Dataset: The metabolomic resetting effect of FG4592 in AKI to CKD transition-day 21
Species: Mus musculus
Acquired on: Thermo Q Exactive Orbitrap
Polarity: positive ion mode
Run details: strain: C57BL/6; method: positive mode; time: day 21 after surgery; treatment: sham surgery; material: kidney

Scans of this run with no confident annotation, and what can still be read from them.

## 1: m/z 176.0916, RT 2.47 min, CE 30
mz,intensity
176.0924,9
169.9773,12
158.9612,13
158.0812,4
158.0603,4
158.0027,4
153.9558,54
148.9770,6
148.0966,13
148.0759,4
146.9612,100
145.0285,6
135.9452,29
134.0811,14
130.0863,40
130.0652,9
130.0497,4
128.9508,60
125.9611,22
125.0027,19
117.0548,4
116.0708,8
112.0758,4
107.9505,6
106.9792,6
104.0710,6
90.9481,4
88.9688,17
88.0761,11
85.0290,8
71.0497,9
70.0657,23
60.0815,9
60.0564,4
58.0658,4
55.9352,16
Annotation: Ion C7H14NO4+, likely [M+H]+ of C7H13NO4; structure open. Much of the strong signal is not assigned to this ion. The spectrum may be mixed.

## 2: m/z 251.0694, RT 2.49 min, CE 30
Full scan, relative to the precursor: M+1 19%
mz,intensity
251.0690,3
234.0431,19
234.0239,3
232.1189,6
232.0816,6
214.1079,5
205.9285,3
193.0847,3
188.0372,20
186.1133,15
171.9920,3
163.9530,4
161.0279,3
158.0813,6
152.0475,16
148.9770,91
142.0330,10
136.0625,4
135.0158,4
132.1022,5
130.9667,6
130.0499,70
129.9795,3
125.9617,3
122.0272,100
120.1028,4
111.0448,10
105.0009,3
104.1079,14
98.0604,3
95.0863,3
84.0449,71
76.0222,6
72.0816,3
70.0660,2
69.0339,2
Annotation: [M+H]+ of C8H14N2O5S, probably gamma-Glutamylcysteine, NC(CCC(=O)NC(CS)C(=O)O)C(=O)O. Likely class: Carboxylic acids and derivatives. Estimated probability 0.76.
Assigned peaks: 251.0690 C8H15N2O5S+ precursor; 234.0431 C8H12NO5S+ (NH3 lost); 188.0372 C7H10NO3S+ (CH5NO2 lost); 158.0813 C7H12NO3+ (CH3NO2S lost); 152.0475 C8H8O3+•; 142.0330 C6H8NOS+; 132.1022 C6H14NO2+; 130.0499 C5H8NO3+ from *C(=O)CCC(N)C(=O)O; 122.0272 C3H8NO2S+; 120.1028 C5H14NO2+; 111.0448 C6H7O2+; 104.1079 C5H14NO+; 84.0449 C4H6NO+; 76.0222 C2H6NS+
Candidates for C8H14N2O5S [M+H]+, with the chance of each: gamma-Glutamylcysteine, NC(CCC(=O)NC(CS)C(=O)O)C(=O)O: 0.76; something else: 0.24

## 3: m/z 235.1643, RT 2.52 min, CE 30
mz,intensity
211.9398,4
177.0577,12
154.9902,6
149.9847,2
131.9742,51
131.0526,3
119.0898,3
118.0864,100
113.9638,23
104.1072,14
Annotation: The ion at 118.0864 would be the monomer if this is a proton-bound dimer. Fragments with one fitting formula: 118.0864 C5H12NO2+, 104.1072 C5H14NO+. The spectrum may be mixed.

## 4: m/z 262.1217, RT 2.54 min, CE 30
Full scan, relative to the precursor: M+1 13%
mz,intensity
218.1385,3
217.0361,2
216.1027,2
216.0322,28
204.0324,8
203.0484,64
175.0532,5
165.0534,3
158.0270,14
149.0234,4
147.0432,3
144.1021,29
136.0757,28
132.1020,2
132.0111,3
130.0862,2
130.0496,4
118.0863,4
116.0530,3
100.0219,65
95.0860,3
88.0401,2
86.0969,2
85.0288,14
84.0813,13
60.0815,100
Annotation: Mass differences fit C3H9N to 203.0484. Candidate ion formulas, none certain: C10H20N3O3S+, score 0.56. Top candidate: [M+H]+ of C10H19N3O3S. Under C10H20N3O3S+: peaks explained: 203.0484 C7H11N2O3S+, 175.0532 C6H11N2O2S+, 158.0270 C6H8NO2S+, 144.1021 C7H14NO2+, 136.0757 C8H10NO+, 118.0863 C5H12NO2+, 100.0219 C4H6NS+, 85.0288 C4H5O2+, 84.0813 C5H10N+, 60.0815 C3H10N+.

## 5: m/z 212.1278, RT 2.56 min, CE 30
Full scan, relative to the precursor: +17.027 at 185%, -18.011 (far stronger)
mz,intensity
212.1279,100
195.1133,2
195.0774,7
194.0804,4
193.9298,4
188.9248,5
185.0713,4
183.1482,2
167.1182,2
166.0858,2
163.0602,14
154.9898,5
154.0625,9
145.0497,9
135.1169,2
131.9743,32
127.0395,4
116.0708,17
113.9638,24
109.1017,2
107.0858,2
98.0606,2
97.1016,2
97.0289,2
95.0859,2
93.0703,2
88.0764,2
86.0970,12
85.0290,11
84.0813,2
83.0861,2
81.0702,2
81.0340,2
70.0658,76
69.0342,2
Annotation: Tentative composition C11H18NO3+. Likely class: Carboxylic acids and derivatives. Estimated probability 0.81.
Assigned peaks: 212.1279 C11H18NO3+ precursor; 154.0625 C8H10O3+•; 127.0395 C6H7O3+ (C5H11N lost); 116.0708 C5H10NO2+ (C6H8O lost); 86.0970 C5H12N+; 85.0290 C4H5O2+; 70.0658 C4H8N+

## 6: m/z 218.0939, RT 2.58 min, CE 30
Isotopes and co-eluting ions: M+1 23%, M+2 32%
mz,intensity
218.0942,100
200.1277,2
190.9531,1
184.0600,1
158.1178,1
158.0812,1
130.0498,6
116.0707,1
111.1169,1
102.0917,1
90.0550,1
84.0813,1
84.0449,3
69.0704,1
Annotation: Fragments with one fitting formula: 158.1178 C8H16NO2+, 116.0707 C5H10NO2+, 111.1169 C8H15+, 102.0917 C5H12NO+, 90.0550 C3H8NO2+, 84.0813 C5H10N+, 84.0449 C4H6NO+, 69.0704 C5H9+.

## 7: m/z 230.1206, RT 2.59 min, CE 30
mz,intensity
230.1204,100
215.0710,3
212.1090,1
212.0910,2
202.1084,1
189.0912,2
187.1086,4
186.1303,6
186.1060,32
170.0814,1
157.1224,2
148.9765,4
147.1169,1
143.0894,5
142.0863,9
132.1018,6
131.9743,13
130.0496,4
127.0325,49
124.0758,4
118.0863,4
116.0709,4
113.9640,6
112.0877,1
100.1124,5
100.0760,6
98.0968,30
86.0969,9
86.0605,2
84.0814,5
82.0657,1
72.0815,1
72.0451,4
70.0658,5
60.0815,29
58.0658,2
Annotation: Fragments with one fitting formula: 142.0863 C7H12NO2+, 124.0758 C7H10NO+, 118.0863 C5H12NO2+, 116.0709 C5H10NO2+, 100.1124 C6H14N+, 100.0760 C5H10NO+, 98.0968 C6H12N+, 86.0969 C5H12N+, 84.0814 C5H10N+, 72.0451 C3H6NO+, 70.0658 C4H8N+, 60.0815 C3H10N+. The spectrum may be mixed.

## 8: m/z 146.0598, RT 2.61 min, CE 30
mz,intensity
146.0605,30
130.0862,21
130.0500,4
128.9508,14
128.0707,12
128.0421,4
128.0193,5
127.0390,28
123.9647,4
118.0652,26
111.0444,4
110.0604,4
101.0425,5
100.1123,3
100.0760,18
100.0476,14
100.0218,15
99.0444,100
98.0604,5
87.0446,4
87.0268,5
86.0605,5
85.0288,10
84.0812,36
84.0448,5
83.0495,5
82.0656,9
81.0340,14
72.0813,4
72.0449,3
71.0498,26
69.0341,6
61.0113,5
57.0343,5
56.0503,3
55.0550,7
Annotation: Fragments with one fitting formula: 118.0652 C8H8N+, 98.0604 C5H8NO+, 84.0812 C5H10N+, 82.0656 C5H8N+, 81.0340 C5H5O+, 71.0498 C4H7O+, 69.0341 C4H5O+. The spectrum may be mixed.

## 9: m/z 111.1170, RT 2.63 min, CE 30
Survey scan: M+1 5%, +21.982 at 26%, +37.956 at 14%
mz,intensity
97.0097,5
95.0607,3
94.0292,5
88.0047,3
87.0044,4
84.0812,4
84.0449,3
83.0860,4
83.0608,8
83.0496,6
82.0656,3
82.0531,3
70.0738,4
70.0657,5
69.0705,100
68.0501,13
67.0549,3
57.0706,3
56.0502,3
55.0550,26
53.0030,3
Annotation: The ion is C8H15+. A better scan would help confirm this. Estimated probability 0.90.
Assigned peaks: 69.0705 C5H9+ (C3H6 lost); 55.0550 C4H7+ (C4H8 lost)

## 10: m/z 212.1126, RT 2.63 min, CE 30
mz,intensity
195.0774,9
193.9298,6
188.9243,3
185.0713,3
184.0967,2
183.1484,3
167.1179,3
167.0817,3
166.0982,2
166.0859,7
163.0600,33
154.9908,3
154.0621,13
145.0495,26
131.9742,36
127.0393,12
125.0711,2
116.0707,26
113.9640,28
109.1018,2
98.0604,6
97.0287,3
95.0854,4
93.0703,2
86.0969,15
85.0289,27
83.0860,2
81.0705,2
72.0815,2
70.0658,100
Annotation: Tentative composition C7H18NO6+. Estimated probability 0.86.
Assigned peaks: 163.0600 C6H11O5+ (CH7NO lost); 145.0495 C6H9O4+ (CH9NO2 lost); 127.0393 C6H7O3+ (CH11NO3 lost); 116.0707 C5H10NO2+ (C2H8O4 lost); 98.0604 C5H8NO+; 86.0969 C5H12N+; 85.0289 C4H5O2+; 70.0658 C4H8N+
Candidates for C7H14O6 [M+NH4]+, with the chance of each: Methyl beta-galactoside, COC1OC(CO)C(O)C(O)C1O: 0.30; something else: 0.70

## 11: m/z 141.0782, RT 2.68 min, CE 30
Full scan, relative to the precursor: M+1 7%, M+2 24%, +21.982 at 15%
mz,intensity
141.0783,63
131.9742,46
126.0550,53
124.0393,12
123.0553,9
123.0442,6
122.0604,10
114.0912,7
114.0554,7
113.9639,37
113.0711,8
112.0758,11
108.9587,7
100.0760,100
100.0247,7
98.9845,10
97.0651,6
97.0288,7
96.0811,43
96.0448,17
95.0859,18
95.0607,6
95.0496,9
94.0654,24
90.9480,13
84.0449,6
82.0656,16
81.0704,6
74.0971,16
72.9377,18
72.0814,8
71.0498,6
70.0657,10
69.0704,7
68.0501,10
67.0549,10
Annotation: Fragments with one fitting formula: 126.0550 C6H8NO2+, 114.0554 C5H8NO2+, 113.0711 C5H9N2O+, 112.0758 C6H10NO+, 100.0760 C5H10NO+, 97.0651 C6H9O+, 97.0288 C5H5O2+, 96.0811 C6H10N+, 96.0448 C5H6NO+, 95.0859 C7H11+, 95.0607 C5H7N2+, 95.0496 C6H7O+, 94.0654 C6H8N+, 84.0449 C4H6NO+, 82.0656 C5H8N+, 81.0704 C6H9+, 74.0971 C4H12N+, 72.0814 C4H10N+, 71.0498 C4H7O+, 70.0657 C4H8N+, 69.0704 C5H9+, 68.0501 C4H6N+, 67.0549 C5H7+.

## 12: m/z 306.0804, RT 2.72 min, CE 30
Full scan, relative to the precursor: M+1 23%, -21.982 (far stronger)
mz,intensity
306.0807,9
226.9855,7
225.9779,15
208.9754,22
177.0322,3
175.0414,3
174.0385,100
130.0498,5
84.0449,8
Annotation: Ion C10H13N5NaO5+, likely [M+Na]+ of C10H13N5O5; structure open. Another ion of the same compound would help confirm this. Estimated probability 0.83.
Assigned peaks: 306.0807 C10H13N5NaO5+ precursor; 174.0385 C5H5N5NaO+; 130.0498 C5H8NO3+; 84.0449 C4H6NO+

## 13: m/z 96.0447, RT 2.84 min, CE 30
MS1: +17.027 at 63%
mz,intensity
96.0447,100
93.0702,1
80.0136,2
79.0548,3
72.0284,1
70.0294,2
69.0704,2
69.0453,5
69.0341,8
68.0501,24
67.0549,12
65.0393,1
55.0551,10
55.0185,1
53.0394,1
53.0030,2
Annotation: Tentative composition C5H6NO+. Estimated probability 0.57.
Assigned peaks: 96.0447 C5H6NO+ precursor; 80.0136 C4H2NO+ (CH4 lost); 70.0294 C3H4NO+ (C2H2 lost); 69.0341 C4H5O+ (HCN lost); 68.0501 C4H6N+ (CO lost); 53.0030 C3HO+ (C2H5N lost)

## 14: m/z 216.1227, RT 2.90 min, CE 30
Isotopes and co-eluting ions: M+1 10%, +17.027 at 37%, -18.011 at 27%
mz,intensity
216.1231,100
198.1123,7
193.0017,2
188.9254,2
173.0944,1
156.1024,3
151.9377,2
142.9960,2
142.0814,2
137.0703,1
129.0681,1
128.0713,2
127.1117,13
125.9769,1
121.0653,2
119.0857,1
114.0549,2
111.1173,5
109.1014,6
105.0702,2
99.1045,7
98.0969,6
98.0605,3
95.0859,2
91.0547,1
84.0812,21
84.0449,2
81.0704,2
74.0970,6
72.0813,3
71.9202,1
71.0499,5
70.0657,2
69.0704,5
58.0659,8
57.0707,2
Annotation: Ion C10H18NO4+, likely [M+H]+ of C10H17NO4; structure open. Estimated probability 0.84.
Assigned peaks: 216.1231 C10H18NO4+ precursor; 198.1123 C10H16NO3+ (H2O lost); 156.1024 C8H14NO2+ (C2H4O2 lost); 128.0713 C6H10NO2+ (C4H8O2 lost); 127.1117 C8H15O+ (C2H3NO3 lost); 121.0653 C8H9O+ (C2H9NO3 lost); 119.0857 C9H11+ (CH7NO4 lost); 114.0549 C5H8NO2+; 111.1173 C8H15+; 109.1014 C8H13+; 105.0702 C8H9+; 98.0969 C6H12N+; 98.0605 C5H8NO+; 95.0859 C7H11+; 91.0547 C7H7+; 84.0812 C5H10N+; 84.0449 C4H6NO+; 81.0704 C6H9+; 74.0970 C4H12N+; 72.0813 C4H10N+; 71.0499 C4H7O+; 70.0657 C4H8N+; 69.0704 C5H9+; 58.0659 C3H8N+; 57.0707 C4H9+

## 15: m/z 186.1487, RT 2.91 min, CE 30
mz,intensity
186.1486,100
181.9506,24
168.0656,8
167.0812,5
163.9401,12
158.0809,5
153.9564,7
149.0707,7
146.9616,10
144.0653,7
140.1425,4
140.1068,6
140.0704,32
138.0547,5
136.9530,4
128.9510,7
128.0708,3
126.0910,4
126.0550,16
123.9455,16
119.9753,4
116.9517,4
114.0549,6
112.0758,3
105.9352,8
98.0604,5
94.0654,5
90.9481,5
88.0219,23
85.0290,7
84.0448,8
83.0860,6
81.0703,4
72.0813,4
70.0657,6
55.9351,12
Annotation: Tentative composition C10H20NO2+. The spectrum may be mixed.

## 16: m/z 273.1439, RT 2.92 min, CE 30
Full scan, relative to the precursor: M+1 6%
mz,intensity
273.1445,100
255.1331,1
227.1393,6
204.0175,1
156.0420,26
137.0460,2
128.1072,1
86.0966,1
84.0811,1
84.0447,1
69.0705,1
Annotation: Mass differences fit CH2O2 to 227.1393. Fragments with one fitting formula: 137.0460 C5H5N4O+.
